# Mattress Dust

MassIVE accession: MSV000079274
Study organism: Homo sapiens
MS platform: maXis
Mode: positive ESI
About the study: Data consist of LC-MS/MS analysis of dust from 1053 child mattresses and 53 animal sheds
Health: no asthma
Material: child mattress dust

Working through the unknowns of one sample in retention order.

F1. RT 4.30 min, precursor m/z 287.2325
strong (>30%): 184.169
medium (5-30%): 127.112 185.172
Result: [M+H]+ of C15H30N2O3, probably carboxymethyl-dimethyl-[3-(octanoylamino)propyl]azanium, CCCCCCCC(=O)NCCC[N+](C)(C)CC(=O)[O-].
Peak assignments: 127.112 C8H15O+ (*C(=O)CCCCCCC); 184.169 C11H22NO+ (*CCCNC(=O)CCCCCCC)
Chance of each structure for C15H30N2O3 [M+H]+: carboxymethyl-dimethyl-[3-(octanoylamino)propyl]azanium, CCCCCCCC(=O)NCCC[N+](C)(C)CC(=O)[O-]: 0.82; not listed: 0.18

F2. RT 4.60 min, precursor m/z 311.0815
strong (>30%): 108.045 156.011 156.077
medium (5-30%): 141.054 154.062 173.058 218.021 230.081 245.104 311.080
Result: [M+H]+ of C12H14N4O4S, probably Sulfadimethoxine, COc1cc(NS(=O)(=O)c2ccc(N)cc2)nc(OC)n1. Class: Benzene and substituted derivatives.
Peak assignments: 108.045 C6H6NO+; 141.054 C7H9O3+; 154.062 C6H8N3O2+ (*Nc1cc(OC)nc(OC)n1); 156.011 C6H6NO2S+ (*S(=O)(=O)c1ccc(N)cc1); 156.077 C6H10N3O2+ (*Nc1cc(OC)nc(OC)n1); 245.104 C12H13N4O2+; 311.080 C12H15N4O4S+ (precursor)
Chance of each structure for C12H14N4O4S [M+H]+: Sulfadimethoxine, COc1cc(NS(=O)(=O)c2ccc(N)cc2)nc(OC)n1: 0.78; sulphamoprine, COc1cc(OC)nc(NS(=O)(=O)c2ccc(N)cc2)n1: 0.09; Sulfadoxine, COc1ncnc(NS(=O)(=O)c2ccc(N)cc2)c1OC: 0.05; not listed: 0.08

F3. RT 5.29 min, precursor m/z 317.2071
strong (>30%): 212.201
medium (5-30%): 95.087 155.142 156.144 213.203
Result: Fragments with one fitting formula: 95.087 C7H11+. Tentative formulas, best first: C15H29N2O5+ (66% of fragment height).

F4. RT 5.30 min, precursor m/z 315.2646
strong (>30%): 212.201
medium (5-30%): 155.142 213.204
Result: Tentatively 2-[3-(decanoylamino)propyl-dimethylazaniumyl]acetate, CCCCCCCCCC(=O)NCCC[N+](C)(C)CC(=O)[O-] (C17H34N2O3, [M+H]+).
Peak assignments: 155.142 C10H19O+; 212.201 C13H26NO+
Chance of each structure for C17H34N2O3 [M+H]+: 2-[3-(decanoylamino)propyl-dimethylazaniumyl]acetate, CCCCCCCCCC(=O)NCCC[N+](C)(C)CC(=O)[O-]: 0.54; not listed: 0.46

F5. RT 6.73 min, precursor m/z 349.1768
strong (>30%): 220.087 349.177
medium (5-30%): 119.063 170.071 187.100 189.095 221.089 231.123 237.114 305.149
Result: [M+H]+ of C19H20N6O, probably c1ccc(Nc2nc(Nc3ccccc3)nc(N3CCOCC3)n2)cc1. Class: Triazines.
Peak assignments: 170.071 C10H8N3+; 220.087 C14H10N3+; 231.123 C12H15N4O+; 237.114 C14H13N4+; 305.149 C17H17N6+; 349.177 C19H21N6O+ (precursor)
Chance of each structure for C19H20N6O [M+H]+: c1ccc(Nc2nc(Nc3ccccc3)nc(N3CCOCC3)n2)cc1: 0.78; not listed: 0.22

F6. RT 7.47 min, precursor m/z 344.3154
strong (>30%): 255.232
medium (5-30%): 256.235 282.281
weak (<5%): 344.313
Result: Ion formula probably C20H42NO3+.
Peak assignments: 255.232 C16H31O2+; 282.281 C18H36NO+; 344.313 C20H42NO3+ (precursor)

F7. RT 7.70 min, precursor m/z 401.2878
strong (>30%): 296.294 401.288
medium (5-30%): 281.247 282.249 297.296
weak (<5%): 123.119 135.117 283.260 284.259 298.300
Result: Fragments with one fitting formula: 135.117 C10H15+, 123.119 C9H15+.

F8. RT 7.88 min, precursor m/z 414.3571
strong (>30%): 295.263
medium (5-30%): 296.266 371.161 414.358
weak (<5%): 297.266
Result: Ion formula probably C24H48NO4+.
Peak assignments: 295.263 C19H35O2+; 414.358 C24H48NO4+ (precursor)
Chance of each structure for C24H48NO4 [M]+: 2-(3-acetyloxyheptadecanoyloxy)ethyl-trimethylazanium, CCCCCCCCCCCCCCC(CC(=O)OCC[N+](C)(C)C)OC(C)=O: 0.12; not listed: 0.88

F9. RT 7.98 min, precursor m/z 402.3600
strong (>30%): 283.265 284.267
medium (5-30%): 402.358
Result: [M]+ of C23H48NO4; probably 2-hexadecanoyloxyethyl-bis(2-hydroxyethyl)-methylazanium, CCCCCCCCCCCCCCCC(=O)OCC[N+](C)(CCO)CCO or a near isomer.
Peak assignments: 283.265 C18H35O2+; 402.358 C23H48NO4+ (precursor)
Chance of each structure: 2-hexadecanoyloxyethyl-bis(2-hydroxyethyl)-methylazanium, CCCCCCCCCCCCCCCC(=O)OCC[N+](C)(CCO)CCO as [M]+: 0.70; 2-[2-[2-(methylamino)ethoxy]ethoxy]ethyl hexadecanoate, CCCCCCCCCCCCCCCC(=O)OCCOCCOCCNC as [M+H]+: 0.03; not listed: 0.27

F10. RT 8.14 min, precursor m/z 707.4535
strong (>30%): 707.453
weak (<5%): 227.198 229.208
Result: Ion formula probably C34H68NaO13+. A better scan would help confirm this.

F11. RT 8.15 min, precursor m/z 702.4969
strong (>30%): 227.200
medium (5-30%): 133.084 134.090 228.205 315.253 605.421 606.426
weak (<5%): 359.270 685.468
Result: Tentatively CCCCCCCCCCCC(=O)OCCOCCOCCOCCOCCOCCOCCOCCOCCOCCOCCO or a related isomer (C34H68O13, [M+NH4]+).
Peak assignments: 133.084 C6H13O3+; 227.200 C14H27O2+; 315.253 C18H35O4+; 359.270 C27H35+; 605.421 C32H61O10+; 685.468 C34H69O13+
Chance of each structure for C34H68O13 [M+NH4]+: CCCCCCCCCCCC(=O)OCCOCCOCCOCCOCCOCCOCCOCCOCCOCCOCCO: 0.67; not listed: 0.33

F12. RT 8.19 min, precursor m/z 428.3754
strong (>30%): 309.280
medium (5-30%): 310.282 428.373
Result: Tentatively CCCCCCCCC=CCCCCCCCC(=O)OCC[N+](C)(CCO)CCO or a related isomer (C25H50NO4, [M]+).
Peak assignments: 309.280 C20H37O2+; 428.373 C25H50NO4+ (precursor)
Chance of each structure for C25H50NO4 [M]+: CCCCCCCCC=CCCCCCCCC(=O)OCC[N+](C)(CCO)CCO: 0.59; not listed: 0.41

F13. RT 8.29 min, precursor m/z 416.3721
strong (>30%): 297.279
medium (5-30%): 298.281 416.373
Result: Ion formula probably C24H50NO4+.
Peak assignments: 297.279 C19H37O2+; 416.373 C24H50NO4+ (precursor)
Chance of each structure for C24H50NO4 [M]+: CCCCCCCCCCCCCCCCC(=O)OCC[N+](C)(CCO)CCO (in silico): 0.11; not listed: 0.89

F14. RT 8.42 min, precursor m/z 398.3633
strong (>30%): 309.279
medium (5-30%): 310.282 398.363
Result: Tentatively CCCCCCCCC=CCCCCCCCC(=O)OCC[N+](C)(C)CCO or a related isomer (C24H48NO3, [M]+). Class: Fatty Acyls.
Peak assignments: 309.279 C20H37O2+; 398.363 C24H48NO3+ (precursor)
Chance of each structure for C24H48NO3 [M]+: CCCCCCCCC=CCCCCCCCC(=O)OCC[N+](C)(C)CCO: 0.58; not listed: 0.42

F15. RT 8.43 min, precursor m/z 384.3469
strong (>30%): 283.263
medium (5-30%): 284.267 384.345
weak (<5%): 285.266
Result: Ion formula probably C23H46NO3+.
Peak assignments: 283.263 C18H35O2+; 384.345 C23H46NO3+ (precursor)

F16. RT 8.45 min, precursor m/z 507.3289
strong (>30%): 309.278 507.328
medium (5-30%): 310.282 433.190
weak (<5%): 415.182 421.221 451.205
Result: [M+H]+ of C29H46O7, probably CCCCCCCC(=O)OC1CCC2(C)OC2C(O)C2=C(C)C(=O)OC2(OC)CC(C)=CCCC1C. A better scan would help confirm this.
Peak assignments: 309.278 C20H37O2+; 421.221 C23H33O7+; 507.328 C29H47O7+ (precursor)
Chance of each structure for C29H46O7 [M+H]+: CCCCCCCC(=O)OC1CCC2(C)OC2C(O)C2=C(C)C(=O)OC2(OC)CC(C)=CCCC1C: 0.82; not listed: 0.18

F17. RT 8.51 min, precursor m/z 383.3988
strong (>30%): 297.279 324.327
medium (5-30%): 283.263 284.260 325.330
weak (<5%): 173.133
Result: Tentatively trimethyl-[3-(octadecanoylamino)propyl]azanium, CCCCCCCCCCCCCCCCCC(=O)NCCC[N+](C)(C)C or a related isomer (C24H51N2O, [M]+). Class: Fatty Acyls.
Peak assignments: 324.327 C21H42NO+
Chance of each structure for C24H51N2O [M]+: trimethyl-[3-(octadecanoylamino)propyl]azanium, CCCCCCCCCCCCCCCCCC(=O)NCCC[N+](C)(C)C: 0.42; trimethyl-[2-[methyl(octadecanoyl)amino]ethyl]azanium, CCCCCCCCCCCCCCCCCC(=O)N(C)CC[N+](C)(C)C: 0.04; not listed: 0.54

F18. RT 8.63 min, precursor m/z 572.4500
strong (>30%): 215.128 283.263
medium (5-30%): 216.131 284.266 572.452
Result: Ion formula probably C32H62NO7+.
Peak assignments: 215.128 C11H19O4+; 283.263 C18H35O2+; 572.452 C32H62NO7+ (precursor)
Chance of each structure for C32H62NO7 [M]+: CCCCCCCCCCCCCCCC(=O)OCC[N+](C)(CCO)CCOC(=O)CCCCCCCC(=O)O (in silico): 0.14; not listed: 0.86

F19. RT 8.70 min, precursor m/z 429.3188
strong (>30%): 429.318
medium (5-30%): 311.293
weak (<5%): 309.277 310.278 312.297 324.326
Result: Ion formula probably C24H45O6+.
Peak assignments: 309.277 C20H37O2+; 311.293 C20H39O2+; 429.318 C24H45O6+ (precursor)
Chance of each structure for C24H44O6 [M+H]+: 4-(2-octadecanoyloxyethoxy)-4-oxobutanoic acid, CCCCCCCCCCCCCCCCCC(=O)OCCOC(=O)CCC(=O)O: 0.48; not listed: 0.52

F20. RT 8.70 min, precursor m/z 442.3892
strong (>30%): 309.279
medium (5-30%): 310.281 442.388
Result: Ion formula probably C26H52NO4+. A better scan would help confirm this.
Peak assignments: 309.279 C20H37O2+; 442.388 C26H52NO4+ (precursor)

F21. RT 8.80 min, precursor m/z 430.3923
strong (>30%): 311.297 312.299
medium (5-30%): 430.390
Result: Tentatively bis(2-hydroxyethyl)-methyl-(2-octadecanoyloxyethyl)azanium, CCCCCCCCCCCCCCCCCC(=O)OCC[N+](C)(CCO)CCO or a related isomer (C25H52NO4, [M]+).
Peak assignments: 311.297 C20H39O2+; 430.390 C25H52NO4+ (precursor)
Chance of each structure: bis(2-hydroxyethyl)-methyl-(2-octadecanoyloxyethyl)azanium, CCCCCCCCCCCCCCCCCC(=O)OCC[N+](C)(CCO)CCO as [M]+: 0.62; 2-(2-prop-2-enoxyethoxy)ethyl octadecanoate, C=CCOCCOCCOC(=O)CCCCCCCCCCCCCCCCC as [M+NH4]+: 0.04; 2-[2-[2-(methylamino)ethoxy]ethoxy]ethyl octadecanoate, CCCCCCCCCCCCCCCCCC(=O)OCCOCCOCCNC as [M+H]+: 0.03; not listed: 0.31

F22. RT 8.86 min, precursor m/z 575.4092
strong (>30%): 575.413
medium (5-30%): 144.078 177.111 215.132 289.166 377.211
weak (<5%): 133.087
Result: Likely formula C29H60O9 ([M+Na]+, ion C29H60NaO9+). Class: Organooxygen compounds. This ion alone may not settle the call.
Peak assignments: 133.087 C6H13O3+; 177.111 C8H17O4+; 289.166 C14H25O6+; 377.211 C16H34NaO8+; 575.413 C29H60NaO9+ (precursor)

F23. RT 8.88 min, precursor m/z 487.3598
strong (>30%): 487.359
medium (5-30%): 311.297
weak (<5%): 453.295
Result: Likely formula C25H52O7 ([M+Na]+, ion C25H52NaO7+). This ion alone may not settle the call.
Peak assignments: 311.297 C20H39O2+; 487.359 C25H52NaO7+ (precursor)

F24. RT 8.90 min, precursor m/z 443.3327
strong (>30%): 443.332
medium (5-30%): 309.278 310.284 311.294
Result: Likely formula C23H48O6 ([M+Na]+, ion C23H48NaO6+). Class: Organooxygen compounds. This ion alone may not settle the call.
Peak assignments: 311.294 C20H39O2+; 443.332 C23H48NaO6+ (precursor)

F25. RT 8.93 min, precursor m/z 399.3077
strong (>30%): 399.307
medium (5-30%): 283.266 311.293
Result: Tentatively 2-[2-[2-(2-tridecan-7-yloxyethoxy)ethoxy]ethoxy]ethanol, CCCCCCC(CCCCCC)OCCOCCOCCOCCO or a related isomer (C21H44O5, [M+Na]+). Class: Organooxygen compounds. This ion alone may not settle the call.
Peak assignments: 283.266 C18H35O2+; 311.293 C20H39O2+; 399.307 C21H44NaO5+ (precursor)

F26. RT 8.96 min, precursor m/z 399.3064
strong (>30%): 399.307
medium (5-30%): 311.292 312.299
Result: Tentatively 2-[2-[2-(2-tridecan-7-yloxyethoxy)ethoxy]ethoxy]ethanol, CCCCCCC(CCCCCC)OCCOCCOCCOCCO or a related isomer (C21H44O5, [M+Na]+). Class: Organooxygen compounds. This ion alone may not settle the call.
Peak assignments: 311.292 C20H39O2+; 399.307 C21H44NaO5+ (precursor)

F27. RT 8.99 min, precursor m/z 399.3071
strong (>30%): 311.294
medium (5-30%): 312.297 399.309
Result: Tentatively 2-[2-[2-(2-tridecan-7-yloxyethoxy)ethoxy]ethoxy]ethanol, CCCCCCC(CCCCCC)OCCOCCOCCOCCO or a related isomer (C21H44O5, [M+Na]+). Class: Organooxygen compounds. This ion alone may not settle the call.
Peak assignments: 311.294 C20H39O2+; 399.309 C21H44NaO5+ (precursor)

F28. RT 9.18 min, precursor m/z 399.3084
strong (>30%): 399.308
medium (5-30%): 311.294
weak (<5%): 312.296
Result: Tentatively 2-[2-[2-(2-tridecan-7-yloxyethoxy)ethoxy]ethoxy]ethanol, CCCCCCC(CCCCCC)OCCOCCOCCOCCO or a related isomer (C21H44O5, [M+Na]+). Class: Organooxygen compounds. This ion alone may not settle the call.
Peak assignments: 311.294 C20H39O2+; 399.308 C21H44NaO5+ (precursor)

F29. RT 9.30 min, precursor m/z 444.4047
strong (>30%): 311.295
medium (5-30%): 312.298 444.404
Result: Ion formula probably C26H54NO4+.
Peak assignments: 311.295 C20H39O2+; 444.404 C26H54NO4+ (precursor)
Chance of each structure for C26H54NO4 [M]+: CCCCCCCCCCCCCCCCCC(=O)OCC[N+](C)(C)CCOCCO (in silico): 0.11; not listed: 0.89

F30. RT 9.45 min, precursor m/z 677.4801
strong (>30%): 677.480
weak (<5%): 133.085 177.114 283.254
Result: Tentatively CCCCCCCCCCCCCCOCCOCCOCCOCCOCCOCCOCCOCCOCCOCCO or a related isomer (C34H70O11, [M+Na]+). Class: Organooxygen compounds. This ion alone may not settle the call.
Peak assignments: 133.085 C6H13O3+; 177.114 C8H17O4+; 677.480 C34H70NaO11+ (precursor)

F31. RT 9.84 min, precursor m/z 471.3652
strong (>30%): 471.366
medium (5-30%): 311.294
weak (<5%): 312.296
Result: Likely formula C25H52O6 ([M+Na]+, ion C25H52NaO6+). This ion alone may not settle the call.
Peak assignments: 311.294 C20H39O2+; 471.366 C25H52NaO6+ (precursor)

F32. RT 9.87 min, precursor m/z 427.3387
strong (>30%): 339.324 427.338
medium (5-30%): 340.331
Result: Tentatively 2-[2-[2-(2-pentadecoxyethoxy)ethoxy]ethoxy]ethanol, CCCCCCCCCCCCCCCOCCOCCOCCOCCO or a related isomer (C23H48O5, [M+Na]+). This ion alone may not settle the call.
Peak assignments: 339.324 C22H43O2+; 427.338 C23H48NaO5+ (precursor)

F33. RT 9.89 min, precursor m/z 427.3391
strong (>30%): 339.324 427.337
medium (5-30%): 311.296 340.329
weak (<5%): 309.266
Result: Tentatively 2-[2-[2-(2-pentadecoxyethoxy)ethoxy]ethoxy]ethanol, CCCCCCCCCCCCCCCOCCOCCOCCOCCO or a related isomer (C23H48O5, [M+Na]+). Class: Organooxygen compounds. This ion alone may not settle the call.
Peak assignments: 311.296 C20H39O2+; 339.324 C22H43O2+; 427.337 C23H48NaO5+ (precursor)

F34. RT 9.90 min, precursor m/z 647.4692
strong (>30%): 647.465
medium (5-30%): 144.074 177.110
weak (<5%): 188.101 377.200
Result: Ion formula probably C33H68NaO10+. A better scan would help confirm this.

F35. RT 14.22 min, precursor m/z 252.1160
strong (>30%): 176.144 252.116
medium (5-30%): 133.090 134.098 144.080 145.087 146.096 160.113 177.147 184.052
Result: Tentative formulas, best first: C12H18N3OS+ (94% of fragment height).

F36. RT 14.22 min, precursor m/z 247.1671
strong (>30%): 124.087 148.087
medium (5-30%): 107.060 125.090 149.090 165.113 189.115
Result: Ion formula probably C12H19N6+.
Peak assignments: 107.060 C6H7N2+; 124.087 C6H10N3+; 148.087 C8H10N3+; 165.113 C8H13N4+; 189.115 C10H13N4+
